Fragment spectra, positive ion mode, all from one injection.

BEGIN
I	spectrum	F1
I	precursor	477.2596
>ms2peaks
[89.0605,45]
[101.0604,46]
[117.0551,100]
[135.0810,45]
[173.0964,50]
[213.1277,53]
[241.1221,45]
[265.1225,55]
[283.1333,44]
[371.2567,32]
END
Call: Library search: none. Formula: undetermined. Small ions: 135.0810 C9H11O+, 117.0551 C5H9O3+, 101.0604 C5H9O2+, 89.0605 C4H9O2+. It comes off at 602 s.

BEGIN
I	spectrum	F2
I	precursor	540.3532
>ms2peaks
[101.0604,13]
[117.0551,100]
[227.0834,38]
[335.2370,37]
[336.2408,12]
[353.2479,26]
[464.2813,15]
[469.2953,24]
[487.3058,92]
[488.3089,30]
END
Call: Likely formula C29H46O8 ([M+NH4]+, ion C29H50NO8+). Likely class: Steroids and steroid derivatives. It comes off at 602 s.
Peak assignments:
  101.0604 C5H9O2+
  117.0551 C5H9O3+
  469.2953 C29H41O5+ (H9NO3 lost)
  487.3058 C29H43O6+ (2 H2O + NH3 lost)

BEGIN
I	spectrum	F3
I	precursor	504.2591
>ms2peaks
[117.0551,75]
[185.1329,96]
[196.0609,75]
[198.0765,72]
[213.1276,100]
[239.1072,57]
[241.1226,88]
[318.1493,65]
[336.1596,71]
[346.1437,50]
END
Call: Likely formula C27H37NO8 ([M+H]+, ion C27H38NO8+). It comes off at 603 s.
Peak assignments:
  117.0551 C5H9O3+
  185.1329 C14H17+
  196.0609 C9H10NO4+
  198.0765 C9H12NO4+
  213.1276 C15H17O+
  239.1072 C16H15O2+
  241.1226 C16H17O2+
  346.1437 C19H22O6+•

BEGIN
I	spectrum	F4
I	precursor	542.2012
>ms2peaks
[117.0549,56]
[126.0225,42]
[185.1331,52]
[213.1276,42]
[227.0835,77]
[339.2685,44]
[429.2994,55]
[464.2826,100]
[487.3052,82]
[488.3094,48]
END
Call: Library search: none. Formula: undetermined. Small ions: 117.0549 C5H9O3+. It comes off at 603 s.

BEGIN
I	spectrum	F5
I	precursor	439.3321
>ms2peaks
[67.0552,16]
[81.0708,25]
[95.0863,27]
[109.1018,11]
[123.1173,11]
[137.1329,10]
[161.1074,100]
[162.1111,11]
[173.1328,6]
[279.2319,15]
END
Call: Tentative composition C28H43N2O2+. It comes off at 603 s.
Peak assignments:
  67.0552 C5H7+
  81.0708 C6H9+
  95.0863 C7H11+
  109.1018 C8H13+
  123.1173 C9H15+
  137.1329 C10H17+
  161.1074 C10H13N2+
  173.1328 C13H17+
  279.2319 C18H31O2+

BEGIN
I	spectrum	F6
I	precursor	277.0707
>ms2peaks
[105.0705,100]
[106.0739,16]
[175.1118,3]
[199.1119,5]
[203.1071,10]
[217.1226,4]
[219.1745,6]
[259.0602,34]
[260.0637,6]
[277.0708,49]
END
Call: Likely formula C14H12O6 ([M+H]+, ion C14H13O6+). It comes off at 603 s.
Peak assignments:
  105.0705 C8H9+
  259.0602 C14H11O5+ (H2O lost)
  277.0708 C14H13O6+ precursor

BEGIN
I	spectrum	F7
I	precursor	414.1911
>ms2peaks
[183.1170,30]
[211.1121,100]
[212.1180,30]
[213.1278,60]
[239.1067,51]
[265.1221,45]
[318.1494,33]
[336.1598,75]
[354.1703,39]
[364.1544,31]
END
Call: Likely formula C23H27NO6 ([M+H]+, ion C23H28NO6+). It comes off at 604 s.
Peak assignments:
  183.1170 C14H15+
  211.1121 C15H15O+
  213.1278 C15H17O+
  239.1067 C16H15O2+
  318.1494 C21H20NO2+ (C2H8O4 lost)
  336.1598 C21H22NO3+ (C2H6O3 lost)
  354.1703 C21H24NO4+ (C2H4O2 lost)
  364.1544 C22H22NO4+ (CH6O2 lost)

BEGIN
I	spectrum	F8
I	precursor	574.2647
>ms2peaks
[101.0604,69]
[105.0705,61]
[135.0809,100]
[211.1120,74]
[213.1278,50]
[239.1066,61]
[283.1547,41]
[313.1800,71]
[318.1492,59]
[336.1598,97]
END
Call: Likely formula C30H39NO10 ([M+H]+, ion C30H40NO10+). It comes off at 604 s.
Peak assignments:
  101.0604 C5H9O2+
  105.0705 C8H9+
  135.0809 C9H11O+
  211.1120 C15H15O+
  213.1278 C15H17O+
  239.1066 C16H15O2+
  283.1547 C15H23O5+
  313.1800 C20H25O3+
  318.1492 C21H20NO2+
  336.1598 C21H22NO3+

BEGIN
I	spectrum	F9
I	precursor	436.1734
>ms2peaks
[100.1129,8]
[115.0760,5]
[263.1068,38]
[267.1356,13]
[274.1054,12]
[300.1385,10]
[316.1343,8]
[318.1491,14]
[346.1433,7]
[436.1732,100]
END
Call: Likely formula C23H27NO6 ([M+Na]+, ion C23H27NNaO6+). It comes off at 604 s.
Peak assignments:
  100.1129 C6H14N+
  115.0760 C6H11O2+
  263.1068 C18H15O2+
  267.1356 C16H20NaO2+
  274.1054 C13H17NNaO4+
  300.1385 C21H18NO+
  316.1343 C21H18NO2+
  318.1491 C21H20NO2+
  346.1433 C20H21NNaO3+ (C3H6O3 lost)
  436.1732 C23H27NNaO6+ precursor

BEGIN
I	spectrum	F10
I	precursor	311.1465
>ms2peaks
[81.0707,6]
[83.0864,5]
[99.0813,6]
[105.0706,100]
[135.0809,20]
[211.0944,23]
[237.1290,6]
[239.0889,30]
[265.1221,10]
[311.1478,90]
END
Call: Tentative composition C14H24NaO6+. This ion alone may not settle the call. It comes off at 605 s.
Peak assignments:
  81.0707 C6H9+
  83.0864 C6H11+
  99.0813 C6H11O+
  105.0706 C8H9+
  135.0809 C9H11O+
  211.0944 C9H16NaO4+
  239.0889 C10H16NaO5+ (C4H8O lost)
  311.1478 C14H24NaO6+ precursor

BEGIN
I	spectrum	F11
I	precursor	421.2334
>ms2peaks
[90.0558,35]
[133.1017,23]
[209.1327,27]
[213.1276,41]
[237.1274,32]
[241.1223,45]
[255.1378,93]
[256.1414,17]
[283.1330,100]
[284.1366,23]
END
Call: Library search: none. Formula: undetermined. Small ions: 133.1017 C10H13+, 90.0558 C3H8NO2+. It comes off at 605 s.

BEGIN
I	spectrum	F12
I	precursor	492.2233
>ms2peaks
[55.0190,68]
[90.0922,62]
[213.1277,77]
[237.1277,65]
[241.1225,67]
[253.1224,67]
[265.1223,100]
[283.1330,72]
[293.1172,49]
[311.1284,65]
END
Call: Tentative composition C25H34NO9+. This ion alone may not settle the call. It comes off at 605 s.
Peak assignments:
  55.0190 C3H3O+
  90.0922 C4H12NO+
  213.1277 C15H17O+
  237.1277 C17H17O+
  241.1225 C16H17O2+
  253.1224 C17H17O2+
  265.1223 C18H17O2+
  283.1330 C18H19O3+
  311.1284 C19H19O4+

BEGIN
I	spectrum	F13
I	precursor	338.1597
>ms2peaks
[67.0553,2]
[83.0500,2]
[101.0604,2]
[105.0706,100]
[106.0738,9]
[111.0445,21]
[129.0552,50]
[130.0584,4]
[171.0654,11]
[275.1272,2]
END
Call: Likely formula C17H20O6 ([M+NH4]+, ion C17H24NO6+). It comes off at 605 s.
Peak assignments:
  105.0706 C8H9+
  111.0445 C6H7O2+
  129.0552 C6H9O3+
  171.0654 C8H11O4+

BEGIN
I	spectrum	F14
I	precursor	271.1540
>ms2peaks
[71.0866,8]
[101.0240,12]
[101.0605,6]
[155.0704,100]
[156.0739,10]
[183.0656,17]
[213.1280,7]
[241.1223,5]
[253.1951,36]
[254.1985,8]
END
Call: Tentative composition C14H23O5+. It comes off at 606 s.
Peak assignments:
  71.0866 C5H11+
  101.0240 C4H5O3+
  101.0605 C5H9O2+
  155.0704 C8H11O3+
  183.0656 C9H11O4+ (C5H12O lost)

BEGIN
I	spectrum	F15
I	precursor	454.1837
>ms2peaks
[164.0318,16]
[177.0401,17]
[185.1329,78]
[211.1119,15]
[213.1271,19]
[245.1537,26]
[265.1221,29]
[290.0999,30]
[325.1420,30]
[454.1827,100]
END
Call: Probably not a sample metabolite as such: calcium adduct ion, CaC17H33N3O7Na+. It comes off at 607 s.

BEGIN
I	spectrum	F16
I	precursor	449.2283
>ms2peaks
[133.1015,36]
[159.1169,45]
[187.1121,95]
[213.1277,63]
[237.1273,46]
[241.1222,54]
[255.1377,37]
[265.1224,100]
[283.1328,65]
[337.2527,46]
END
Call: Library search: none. Formula: undetermined. Small ions: 159.1169 C12H15+, 133.1015 C10H13+. It comes off at 607 s.

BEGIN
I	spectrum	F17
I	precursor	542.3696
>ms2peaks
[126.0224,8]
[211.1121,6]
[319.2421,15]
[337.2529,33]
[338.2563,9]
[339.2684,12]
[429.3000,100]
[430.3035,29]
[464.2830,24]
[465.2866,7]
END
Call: Likely formula C29H48O8 ([M+NH4]+, ion C29H52NO8+). It comes off at 607 s.

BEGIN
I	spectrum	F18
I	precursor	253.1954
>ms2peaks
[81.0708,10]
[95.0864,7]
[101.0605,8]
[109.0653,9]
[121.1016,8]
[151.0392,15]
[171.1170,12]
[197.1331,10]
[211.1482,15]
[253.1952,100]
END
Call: Tentative composition C19H25+. A better scan would help confirm this. It comes off at 607 s.
Peak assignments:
  81.0708 C6H9+
  95.0864 C7H11+
  121.1016 C9H13+
  171.1170 C13H15+ (C6H10 lost)
  197.1331 C15H17+ (C4H8 lost)
  211.1482 C16H19+ (C3H6 lost)
  253.1952 C19H25+ precursor

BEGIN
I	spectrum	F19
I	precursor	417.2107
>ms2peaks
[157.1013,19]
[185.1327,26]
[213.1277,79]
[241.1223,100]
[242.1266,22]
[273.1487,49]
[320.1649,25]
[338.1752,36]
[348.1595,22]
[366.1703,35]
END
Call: Probably not a sample metabolite as such: calcium adduct ion, CaC18H37N2O4S+. It comes off at 607 s.

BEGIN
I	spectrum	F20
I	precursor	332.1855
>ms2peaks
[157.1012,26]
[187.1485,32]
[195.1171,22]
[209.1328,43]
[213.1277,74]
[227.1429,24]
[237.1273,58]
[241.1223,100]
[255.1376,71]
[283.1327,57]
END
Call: Tentative composition C19H26NO4+. It comes off at 607 s.
Peak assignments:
  157.1012 C12H13+
  187.1485 C14H19+
  195.1171 C15H15+
  209.1328 C16H17+
  213.1277 C15H17O+
  227.1429 C16H19O+
  237.1273 C17H17O+ (C2H9NO3 lost)
  241.1223 C16H17O2+ (C3H9NO2 lost)
  283.1327 C18H19O3+ (CH7NO lost)

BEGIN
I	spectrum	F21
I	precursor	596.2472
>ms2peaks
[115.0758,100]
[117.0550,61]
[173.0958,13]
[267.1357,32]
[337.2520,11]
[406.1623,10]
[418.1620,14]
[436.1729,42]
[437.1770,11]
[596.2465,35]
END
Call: Likely formula C30H39NO10 ([M+Na]+, ion C30H39NNaO10+). This ion alone may not settle the call. It comes off at 608 s.
Peak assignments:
  115.0758 C6H11O2+
  117.0550 C5H9O3+
  173.0958 C12H13O+
  267.1357 C16H20NaO2+
  337.2520 C22H34NaO+
  406.1623 C22H25NNaO5+
  436.1729 C23H27NNaO6+
  596.2465 C30H39NNaO10+ precursor

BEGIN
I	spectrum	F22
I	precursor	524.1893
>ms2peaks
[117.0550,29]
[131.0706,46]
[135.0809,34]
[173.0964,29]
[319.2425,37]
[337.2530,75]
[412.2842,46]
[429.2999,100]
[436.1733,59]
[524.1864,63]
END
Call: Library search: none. Formula: undetermined. Small ions: 135.0809 C9H11O+, 131.0706 C6H11O3+, 117.0550 C5H9O3+. It comes off at 608 s.

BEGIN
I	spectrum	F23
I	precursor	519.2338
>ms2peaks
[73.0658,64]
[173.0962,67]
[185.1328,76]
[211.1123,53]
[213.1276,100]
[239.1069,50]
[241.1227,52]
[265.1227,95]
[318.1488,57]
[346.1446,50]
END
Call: Tentative composition C26H35N2O9+. This ion alone may not settle the call. It comes off at 608 s.
Peak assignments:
  73.0658 C4H9O+
  173.0962 C12H13O+
  185.1328 C14H17+
  211.1123 C15H15O+
  213.1276 C15H17O+
  239.1069 C16H15O2+
  241.1227 C16H17O2+
  265.1227 C18H17O2+

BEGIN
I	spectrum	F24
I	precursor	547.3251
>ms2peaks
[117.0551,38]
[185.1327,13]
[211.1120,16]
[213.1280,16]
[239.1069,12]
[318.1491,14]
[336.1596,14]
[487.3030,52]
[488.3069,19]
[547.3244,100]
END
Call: Likely formula C29H48O8 ([M+Na]+, ion C29H48NaO8+). This ion alone may not settle the call. It comes off at 609 s.
Peak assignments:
  117.0551 C5H9O3+
  185.1327 C14H17+
  211.1120 C15H15O+
  213.1280 C15H17O+
  239.1069 C16H15O2+
  487.3030 C27H44NaO6+ (C2H4O2 lost)
  547.3244 C29H48NaO8+ precursor

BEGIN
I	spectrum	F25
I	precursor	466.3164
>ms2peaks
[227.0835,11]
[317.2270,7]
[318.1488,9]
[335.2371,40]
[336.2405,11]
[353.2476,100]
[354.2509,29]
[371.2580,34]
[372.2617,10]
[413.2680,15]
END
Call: Likely formula C26H40O6 ([M+NH4]+, ion C26H44NO6+). It comes off at 609 s.
Peak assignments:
  317.2270 C24H29+
  335.2371 C24H31O+
  353.2476 C24H33O2+
  371.2580 C24H35O3+ (C2H9NO3 lost)

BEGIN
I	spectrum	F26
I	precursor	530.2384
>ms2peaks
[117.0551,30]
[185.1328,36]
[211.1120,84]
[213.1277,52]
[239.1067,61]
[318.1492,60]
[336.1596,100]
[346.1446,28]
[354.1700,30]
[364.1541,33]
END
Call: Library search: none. Formula: undetermined. Small ions: 117.0551 C5H9O3+. It comes off at 609 s.

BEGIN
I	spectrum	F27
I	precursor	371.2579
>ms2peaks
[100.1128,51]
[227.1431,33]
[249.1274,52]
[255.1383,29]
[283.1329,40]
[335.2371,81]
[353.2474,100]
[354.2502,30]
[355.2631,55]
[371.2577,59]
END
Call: Likely formula C24H38O5 ([M+H-2H2O]+, ion C24H35O3+). Likely class: Steroids and steroid derivatives. It comes off at 610 s.
Possible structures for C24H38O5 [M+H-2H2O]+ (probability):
  7-Ketodeoxycholic acid, CC(CCC(=O)O)C1CCC2C3C(=O)CC4CC(O)CCC4(C)C3CC(O)C12C 0.12
  not listed 0.88
Peak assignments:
  227.1431 C16H19O+
  255.1383 C17H19O2+
  335.2371 C24H31O+ (2 H2O lost)
  353.2474 C24H33O2+ (H2O lost)
  371.2577 C24H35O3+ precursor

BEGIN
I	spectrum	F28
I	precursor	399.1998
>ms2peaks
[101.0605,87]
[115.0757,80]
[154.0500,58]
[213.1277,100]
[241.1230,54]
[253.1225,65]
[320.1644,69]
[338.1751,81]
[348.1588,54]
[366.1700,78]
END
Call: Probably not a sample metabolite as such: calcium adduct ion, CaC15H34N3O5Na+. It comes off at 610 s.

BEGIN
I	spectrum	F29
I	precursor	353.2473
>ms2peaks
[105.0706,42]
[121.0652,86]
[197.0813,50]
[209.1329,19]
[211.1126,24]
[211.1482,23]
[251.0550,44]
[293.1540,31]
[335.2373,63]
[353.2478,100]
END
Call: Likely formula C24H36O4 ([M+H-2H2O]+, ion C24H33O2+). It comes off at 610 s.
Peak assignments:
  105.0706 C8H9+
  121.0652 C8H9O+
  209.1329 C16H17+
  211.1126 C15H15O+
  211.1482 C16H19+
  335.2373 C24H31O+ (H2O lost)
  353.2478 C24H33O2+ precursor

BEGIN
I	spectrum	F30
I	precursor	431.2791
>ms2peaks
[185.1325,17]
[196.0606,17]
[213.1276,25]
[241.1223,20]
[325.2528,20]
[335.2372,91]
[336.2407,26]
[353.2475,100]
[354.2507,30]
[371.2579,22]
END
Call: Tentative composition C26H39O5+. It comes off at 610 s.
Peak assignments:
  185.1325 C14H17+
  213.1276 C15H17O+
  241.1223 C16H17O2+
  325.2528 C23H33O+
  335.2372 C24H31O+ (C2H8O4 lost)
  353.2475 C24H33O2+ (C2H6O3 lost)
  371.2579 C24H35O3+ (C2H4O2 lost)

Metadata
Source: Fusarium fujikuroi
Acquired on: Q Exactive
This injection: medium: low-nitrogen ICI medium (6 mM NH4NO3); material: culture extract; treatment: conditioned medium of R. solanacearum ΔrmyA mutant (no ralsolamycin)
Data set: Fusarium
Accession: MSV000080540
